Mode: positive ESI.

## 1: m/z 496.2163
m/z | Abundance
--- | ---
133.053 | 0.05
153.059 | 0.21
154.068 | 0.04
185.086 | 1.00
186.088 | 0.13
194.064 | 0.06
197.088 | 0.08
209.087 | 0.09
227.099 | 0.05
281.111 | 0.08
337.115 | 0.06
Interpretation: Ranked ion formulas (unconfirmed): C28H34NO5S+, score 0.20. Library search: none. RT 151 s.

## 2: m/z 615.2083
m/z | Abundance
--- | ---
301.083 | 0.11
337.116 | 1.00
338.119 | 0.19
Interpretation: Ranked ion formulas (unconfirmed): C31H35O13+, score 0.24. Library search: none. RT 159 s.

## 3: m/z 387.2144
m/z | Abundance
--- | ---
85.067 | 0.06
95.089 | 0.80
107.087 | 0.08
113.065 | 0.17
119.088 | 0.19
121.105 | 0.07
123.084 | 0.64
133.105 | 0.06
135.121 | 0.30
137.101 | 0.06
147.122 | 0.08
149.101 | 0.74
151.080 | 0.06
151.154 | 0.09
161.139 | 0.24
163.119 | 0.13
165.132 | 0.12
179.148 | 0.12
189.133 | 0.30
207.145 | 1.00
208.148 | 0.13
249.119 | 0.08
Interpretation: Small ions: 107.087 C8H11+, 85.067 C5H9O+. Formula: undetermined. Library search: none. RT 164 s.

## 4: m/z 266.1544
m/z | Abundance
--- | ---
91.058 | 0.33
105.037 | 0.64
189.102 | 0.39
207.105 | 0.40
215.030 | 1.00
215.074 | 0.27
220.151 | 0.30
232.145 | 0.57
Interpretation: Ion formula C16H21NNaO+; adduct and structure open. Another ion of the same compound would help confirm this. Some main peaks are unassigned, so the spectrum may be mixed. RT 184 s.

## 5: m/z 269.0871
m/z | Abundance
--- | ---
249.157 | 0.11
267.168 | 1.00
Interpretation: Best ion formula, uncertain: C13H14N2NaO3+. Another ion of the same compound would help confirm this. Some main peaks are unassigned, so the spectrum may be mixed. RT 204 s.

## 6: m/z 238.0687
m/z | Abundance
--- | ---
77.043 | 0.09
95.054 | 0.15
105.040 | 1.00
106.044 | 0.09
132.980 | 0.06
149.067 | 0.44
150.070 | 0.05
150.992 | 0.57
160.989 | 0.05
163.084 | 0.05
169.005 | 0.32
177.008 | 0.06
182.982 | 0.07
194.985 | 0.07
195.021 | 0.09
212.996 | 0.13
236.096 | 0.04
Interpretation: Ranked ion formulas (unconfirmed): C11H12NO5+, score 0.17. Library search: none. RT 226 s.

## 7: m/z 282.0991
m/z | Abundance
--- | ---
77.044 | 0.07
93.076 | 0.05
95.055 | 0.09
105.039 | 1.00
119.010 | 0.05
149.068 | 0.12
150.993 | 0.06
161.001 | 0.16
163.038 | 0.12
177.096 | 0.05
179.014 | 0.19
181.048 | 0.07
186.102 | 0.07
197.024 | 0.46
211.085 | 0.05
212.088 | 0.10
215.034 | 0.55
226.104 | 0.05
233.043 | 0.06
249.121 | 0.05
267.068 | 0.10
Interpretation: Formula: undetermined. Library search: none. RT 227 s.

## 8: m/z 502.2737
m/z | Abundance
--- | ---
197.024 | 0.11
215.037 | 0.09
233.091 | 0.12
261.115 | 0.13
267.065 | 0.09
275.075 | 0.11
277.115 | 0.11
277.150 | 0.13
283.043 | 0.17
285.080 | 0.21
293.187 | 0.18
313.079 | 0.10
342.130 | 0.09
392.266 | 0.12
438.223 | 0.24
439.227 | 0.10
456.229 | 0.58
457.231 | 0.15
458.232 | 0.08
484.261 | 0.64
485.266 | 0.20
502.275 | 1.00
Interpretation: Mass differences fit H2O to 484.261, C2H6O to 456.229. Formula: undetermined. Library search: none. RT 239 s.

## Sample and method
Organism or sample type: Homo sapiens
Acquired on: maXis
Preparation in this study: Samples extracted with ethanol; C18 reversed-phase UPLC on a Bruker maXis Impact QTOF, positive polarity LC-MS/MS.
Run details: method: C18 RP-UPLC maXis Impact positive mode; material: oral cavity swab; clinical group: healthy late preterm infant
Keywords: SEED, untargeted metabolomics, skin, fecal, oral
